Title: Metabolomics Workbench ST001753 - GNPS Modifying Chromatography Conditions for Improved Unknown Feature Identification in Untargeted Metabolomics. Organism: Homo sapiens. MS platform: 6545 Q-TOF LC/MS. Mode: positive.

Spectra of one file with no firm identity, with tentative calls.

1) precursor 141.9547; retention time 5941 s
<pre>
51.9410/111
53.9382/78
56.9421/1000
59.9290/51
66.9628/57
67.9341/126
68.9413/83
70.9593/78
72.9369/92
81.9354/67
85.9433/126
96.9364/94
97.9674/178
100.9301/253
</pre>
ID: Likely inorganic or metal-containing ion. Confidence 0.80.

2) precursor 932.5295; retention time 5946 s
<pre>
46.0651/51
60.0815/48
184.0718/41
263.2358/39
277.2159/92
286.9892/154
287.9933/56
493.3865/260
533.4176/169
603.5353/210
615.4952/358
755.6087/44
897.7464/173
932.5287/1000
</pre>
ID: By mass alone: 60.0815 C3H10N+, 46.0651 C2H8N+.

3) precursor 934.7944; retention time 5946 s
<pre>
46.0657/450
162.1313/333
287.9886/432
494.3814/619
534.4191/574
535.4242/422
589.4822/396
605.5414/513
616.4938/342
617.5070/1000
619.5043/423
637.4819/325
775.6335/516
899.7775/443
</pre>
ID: By mass alone: 46.0657 C2H8N+.

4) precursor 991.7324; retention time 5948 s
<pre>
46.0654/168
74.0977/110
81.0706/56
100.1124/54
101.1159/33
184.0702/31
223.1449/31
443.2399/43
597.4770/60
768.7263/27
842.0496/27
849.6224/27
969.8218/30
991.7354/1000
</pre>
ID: By mass alone: 100.1124 C6H14N+, 81.0706 C6H9+, 46.0654 C2H8N+.

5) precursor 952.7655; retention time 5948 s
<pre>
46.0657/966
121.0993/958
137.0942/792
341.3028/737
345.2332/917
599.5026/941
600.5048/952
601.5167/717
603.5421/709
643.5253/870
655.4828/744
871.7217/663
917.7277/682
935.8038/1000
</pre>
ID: Mass differences fit H2O + NH3 to 917.7277. By mass alone: 46.0657 C2H8N+.

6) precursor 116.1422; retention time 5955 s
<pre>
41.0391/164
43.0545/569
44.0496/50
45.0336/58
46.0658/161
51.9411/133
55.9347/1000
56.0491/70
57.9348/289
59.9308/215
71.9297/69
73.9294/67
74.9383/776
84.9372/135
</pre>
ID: By mass alone: 46.0658 C2H8N+, 43.0545 C3H7+.

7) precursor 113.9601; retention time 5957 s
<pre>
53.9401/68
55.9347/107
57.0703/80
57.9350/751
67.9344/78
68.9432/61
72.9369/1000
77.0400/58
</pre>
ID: Likely inorganic or metal-containing ion. Confidence 0.80.

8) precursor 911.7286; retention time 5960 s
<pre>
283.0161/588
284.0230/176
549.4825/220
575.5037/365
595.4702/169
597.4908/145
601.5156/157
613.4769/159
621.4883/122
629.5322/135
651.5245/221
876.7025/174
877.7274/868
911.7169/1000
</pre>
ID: Unassigned.

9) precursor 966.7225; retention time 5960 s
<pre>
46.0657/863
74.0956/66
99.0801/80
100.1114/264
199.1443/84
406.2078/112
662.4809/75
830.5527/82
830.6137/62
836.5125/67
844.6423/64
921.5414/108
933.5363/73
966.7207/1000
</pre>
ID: By mass alone: 100.1114 C6H14N+, 74.0956 C4H12N+, 46.0657 C2H8N+.

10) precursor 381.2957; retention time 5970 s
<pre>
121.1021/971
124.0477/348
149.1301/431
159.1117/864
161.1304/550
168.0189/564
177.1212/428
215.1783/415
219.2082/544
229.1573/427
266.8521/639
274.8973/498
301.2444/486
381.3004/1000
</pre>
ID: By mass alone: 121.1021 C9H13+.

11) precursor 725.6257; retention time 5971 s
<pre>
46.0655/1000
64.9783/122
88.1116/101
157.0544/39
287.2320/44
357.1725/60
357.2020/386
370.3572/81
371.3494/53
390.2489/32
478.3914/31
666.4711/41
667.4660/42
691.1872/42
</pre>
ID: By mass alone: 88.1116 C5H14N+, 46.0655 C2H8N+.

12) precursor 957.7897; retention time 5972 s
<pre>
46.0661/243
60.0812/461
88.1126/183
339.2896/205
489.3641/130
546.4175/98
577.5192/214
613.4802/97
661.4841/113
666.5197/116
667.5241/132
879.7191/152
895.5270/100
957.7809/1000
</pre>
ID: Ion formula probably C63H105O6+.

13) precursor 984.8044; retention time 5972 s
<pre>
46.0661/242
74.0942/218
88.1116/1000
90.0909/272
100.1118/569
293.2277/116 [C22H29+]
341.2982/170
342.3023/197 [C20H40NO3+]
634.9279/110
649.5320/123 [C47H69O+]
664.4955/114 [C42H66NO5+]
667.5262/207 [C43H71O5+]
825.8005/110
984.8181/369
</pre>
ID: Ion formula probably C64H106NO6+. Class: Glycerolipids. Confidence 0.59.

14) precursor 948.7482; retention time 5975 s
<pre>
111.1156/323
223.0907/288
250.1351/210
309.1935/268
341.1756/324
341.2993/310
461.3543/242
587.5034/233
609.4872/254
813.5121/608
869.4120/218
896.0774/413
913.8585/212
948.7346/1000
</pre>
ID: By mass alone: 111.1156 C8H15+.

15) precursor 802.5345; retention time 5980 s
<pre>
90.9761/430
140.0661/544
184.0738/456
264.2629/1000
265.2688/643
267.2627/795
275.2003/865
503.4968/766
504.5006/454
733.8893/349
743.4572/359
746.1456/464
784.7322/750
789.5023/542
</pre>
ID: Mass differences fit C3H9N to 743.4572.

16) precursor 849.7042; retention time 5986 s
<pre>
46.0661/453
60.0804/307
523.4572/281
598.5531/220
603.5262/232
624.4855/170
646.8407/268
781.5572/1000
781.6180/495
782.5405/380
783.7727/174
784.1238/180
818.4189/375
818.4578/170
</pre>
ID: By mass alone: 60.0804 C3H10N+, 46.0661 C2H8N+.

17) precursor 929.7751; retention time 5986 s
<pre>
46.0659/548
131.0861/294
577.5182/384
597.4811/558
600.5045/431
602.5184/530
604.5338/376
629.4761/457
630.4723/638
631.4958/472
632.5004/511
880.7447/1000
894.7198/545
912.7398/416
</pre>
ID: By mass alone: 131.0861 C10H11+, 46.0659 C2H8N+.

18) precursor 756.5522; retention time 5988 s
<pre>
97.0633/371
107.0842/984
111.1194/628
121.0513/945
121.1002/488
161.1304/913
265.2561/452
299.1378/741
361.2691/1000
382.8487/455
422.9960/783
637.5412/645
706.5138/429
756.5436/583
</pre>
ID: Tentative formulas, best first: C40H80NNaO8P+ 0.22.

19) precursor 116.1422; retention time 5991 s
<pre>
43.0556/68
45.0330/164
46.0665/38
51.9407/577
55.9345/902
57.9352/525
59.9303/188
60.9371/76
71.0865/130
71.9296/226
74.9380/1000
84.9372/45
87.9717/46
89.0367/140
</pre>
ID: Unassigned.

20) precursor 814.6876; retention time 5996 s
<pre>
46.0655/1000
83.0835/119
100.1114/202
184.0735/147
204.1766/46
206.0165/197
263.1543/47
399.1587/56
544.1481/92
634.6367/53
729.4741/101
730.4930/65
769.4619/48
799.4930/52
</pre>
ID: By mass alone: 100.1114 C6H14N+, 46.0655 C2H8N+.

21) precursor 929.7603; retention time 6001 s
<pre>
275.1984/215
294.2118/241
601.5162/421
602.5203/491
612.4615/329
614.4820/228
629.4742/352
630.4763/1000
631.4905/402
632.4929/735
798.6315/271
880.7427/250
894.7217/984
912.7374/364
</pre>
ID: Mass differences fit H2O + NH3 to 894.7217.

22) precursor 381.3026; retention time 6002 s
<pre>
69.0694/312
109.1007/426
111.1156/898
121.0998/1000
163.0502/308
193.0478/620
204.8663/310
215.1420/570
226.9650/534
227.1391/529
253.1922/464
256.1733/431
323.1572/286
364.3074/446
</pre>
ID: By mass alone: 111.1156 C8H15+, 109.1007 C8H13+, 69.0694 C5H9+.

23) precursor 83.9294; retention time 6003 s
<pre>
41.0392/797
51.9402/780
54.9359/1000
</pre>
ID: Likely inorganic or metal-containing ion. Confidence 0.80.

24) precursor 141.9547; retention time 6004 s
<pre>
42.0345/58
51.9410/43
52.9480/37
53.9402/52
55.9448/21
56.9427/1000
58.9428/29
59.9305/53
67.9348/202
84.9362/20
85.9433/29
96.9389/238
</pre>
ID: Likely inorganic or metal-containing ion. Confidence 0.80.

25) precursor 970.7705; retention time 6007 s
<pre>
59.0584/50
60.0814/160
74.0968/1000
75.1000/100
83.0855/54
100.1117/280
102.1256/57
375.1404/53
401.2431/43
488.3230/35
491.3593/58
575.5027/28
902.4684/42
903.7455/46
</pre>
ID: By mass alone: 100.1117 C6H14N+, 83.0855 C6H11+, 74.0968 C4H12N+, 60.0814 C3H10N+.

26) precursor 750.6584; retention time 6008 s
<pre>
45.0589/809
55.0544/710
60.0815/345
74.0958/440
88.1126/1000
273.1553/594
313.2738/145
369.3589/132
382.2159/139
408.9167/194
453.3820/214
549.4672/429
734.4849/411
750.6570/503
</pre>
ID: By mass alone: 88.1126 C5H14N+, 74.0958 C4H12N+, 60.0815 C3H10N+, 55.0544 C4H7+.

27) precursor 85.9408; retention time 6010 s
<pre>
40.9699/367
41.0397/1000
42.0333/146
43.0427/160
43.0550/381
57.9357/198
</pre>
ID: Not annotated.

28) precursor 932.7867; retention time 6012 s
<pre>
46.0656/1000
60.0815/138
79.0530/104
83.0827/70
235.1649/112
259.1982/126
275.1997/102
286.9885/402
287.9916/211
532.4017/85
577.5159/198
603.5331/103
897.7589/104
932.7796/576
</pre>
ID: By mass alone: 60.0815 C3H10N+, 46.0656 C2H8N+.

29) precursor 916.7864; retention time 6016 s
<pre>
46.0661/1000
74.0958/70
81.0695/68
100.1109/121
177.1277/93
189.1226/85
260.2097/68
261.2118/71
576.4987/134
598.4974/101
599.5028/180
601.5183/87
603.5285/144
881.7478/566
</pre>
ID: Mass differences fit H2O + NH3 to 881.7478. By mass alone: 100.1109 C6H14N+, 81.0695 C6H9+, 74.0958 C4H12N+, 46.0661 C2H8N+.
